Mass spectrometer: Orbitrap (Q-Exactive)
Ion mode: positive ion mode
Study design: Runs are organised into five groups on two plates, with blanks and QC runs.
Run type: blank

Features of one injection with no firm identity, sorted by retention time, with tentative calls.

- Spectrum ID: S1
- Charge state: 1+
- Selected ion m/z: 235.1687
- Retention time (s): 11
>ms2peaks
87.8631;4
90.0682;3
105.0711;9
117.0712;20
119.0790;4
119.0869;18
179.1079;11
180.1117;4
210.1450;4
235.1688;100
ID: Ion formula probably C15H23O2+.

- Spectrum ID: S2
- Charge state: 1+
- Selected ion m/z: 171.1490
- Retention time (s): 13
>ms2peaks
81.0710;1
83.0502;1
83.0868;9
87.0558;71 [C3H7N2O+ loss of C6H12]
88.0595;1
89.0714;55 [C3H9N2O+ loss of C6H10]
90.0756;1
93.0712;2
97.1026;3
107.0866;1
111.0455;3
115.0504;52
116.0549;1
125.0974;3
139.0409;3
144.0782;1
153.0929;1
171.1490;100 [C9H19N2O+ (precursor)]
ID: Likely formula C9H18N2O ([M+H]+, ion C9H19N2O+). Confidence 0.87.

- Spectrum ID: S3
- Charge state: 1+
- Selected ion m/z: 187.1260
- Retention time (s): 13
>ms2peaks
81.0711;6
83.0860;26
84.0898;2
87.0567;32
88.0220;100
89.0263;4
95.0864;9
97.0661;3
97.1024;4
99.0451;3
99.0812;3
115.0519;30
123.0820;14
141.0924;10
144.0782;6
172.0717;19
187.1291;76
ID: Fragments with one fitting formula: 83.0860 C6H11+. No confident formula. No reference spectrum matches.

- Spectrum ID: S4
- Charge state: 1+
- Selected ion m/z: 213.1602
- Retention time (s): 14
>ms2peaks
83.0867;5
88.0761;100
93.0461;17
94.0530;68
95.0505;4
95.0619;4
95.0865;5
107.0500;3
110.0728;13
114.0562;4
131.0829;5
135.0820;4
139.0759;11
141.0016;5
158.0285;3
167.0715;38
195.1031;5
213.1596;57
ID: Fragments with one fitting formula: 139.0759 C8H11O2+, 88.0761 C4H10NO+. No confident formula. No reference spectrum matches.

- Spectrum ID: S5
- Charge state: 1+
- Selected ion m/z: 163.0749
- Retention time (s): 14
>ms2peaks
87.0452;4
95.0504;4
103.0552;4 [C8H7+ loss of C2H4O2]
105.0337;100 [C7H5O+ loss of C3H6O]
105.0707;14 [C8H9+ loss of C2H2O2]
119.0866;9 [C9H11+ loss of CO2]
121.0658;6 [C8H9O+ loss of C2H2O]
123.0819;21
131.0509;7
133.0297;16
135.0452;6 [C8H7O2+ loss of C2H4]
135.0822;23
137.0966;5
147.0815;9
163.0773;28 [C10H11O2+ (precursor)]
ID: Likely formula C10H10O2 ([M+H]+, ion C10H11O2+). This scan alone may not settle the call. Confidence 0.91.
Ranked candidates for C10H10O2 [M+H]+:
  Allyl benzoate, C=CCOC(=O)c1ccccc1 0.31
  Benzoylacetone, CC(=O)CC(=O)c1ccccc1 0.14
  cyclopropyl benzoate, O=C(OC1CC1)c1ccccc1 0.13
  not listed 0.42

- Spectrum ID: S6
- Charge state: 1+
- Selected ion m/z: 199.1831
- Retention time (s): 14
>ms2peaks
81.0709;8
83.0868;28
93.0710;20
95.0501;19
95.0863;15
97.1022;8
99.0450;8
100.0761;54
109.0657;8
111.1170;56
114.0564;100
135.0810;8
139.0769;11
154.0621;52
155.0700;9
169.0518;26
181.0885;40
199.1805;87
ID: No confident formula. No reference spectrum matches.

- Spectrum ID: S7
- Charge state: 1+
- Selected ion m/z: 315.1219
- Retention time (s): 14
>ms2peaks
105.0337;15 [C7H5O+]
149.0596;100 [C9H9O2+ loss of C9H10O3]
150.0629;11
ID: Likely Diethylene glycol dibenzoate, O=C(OCCOCCOC(=O)c1ccccc1)c1ccccc1 or a close isomer (C18H18O5, [M+H]+). Confidence 0.89.
Ranked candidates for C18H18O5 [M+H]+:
  Diethylene glycol dibenzoate, O=C(OCCOCCOC(=O)c1ccccc1)c1ccccc1 0.42
  not listed 0.58

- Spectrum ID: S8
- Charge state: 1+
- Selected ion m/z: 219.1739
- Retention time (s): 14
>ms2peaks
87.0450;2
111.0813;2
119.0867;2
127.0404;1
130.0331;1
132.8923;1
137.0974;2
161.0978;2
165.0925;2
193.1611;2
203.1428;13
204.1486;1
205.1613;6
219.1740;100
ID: Ion formula C15H23O+; adduct and structure open.
